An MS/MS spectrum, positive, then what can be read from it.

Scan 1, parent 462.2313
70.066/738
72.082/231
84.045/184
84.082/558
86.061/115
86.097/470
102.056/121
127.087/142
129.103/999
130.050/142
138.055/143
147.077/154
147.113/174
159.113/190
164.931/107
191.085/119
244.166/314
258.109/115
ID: Small ions: 159.113 C7H15N2O2+, 147.113 C6H15N2O2+, 147.077 C5H11N2O3+, 138.055 C7H8NO2+, 130.050 C5H8NO3+, 129.103 C6H13N2O+, 127.087 C6H11N2O+, 102.056 C4H8NO2+, 86.097 C5H12N+, 86.061 C4H8NO+, 84.082 C5H10N+, 84.045 C4H6NO+. Often a marker: 86.097 (leucine or isoleucine immonium), 84.082 (lysine or pipecolate immonium), 84.045 (glutamate or glutamine fragment); isomers are possible. RT = 40 s

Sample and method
Mass spectrometer: Q Exactive
This injection: run type: medium control; method: C18 reverse phase, positive ESI, Q Exactive; time: 0 h; treatment: chemical mixture added; extract: methanol-water 1:1
Dataset: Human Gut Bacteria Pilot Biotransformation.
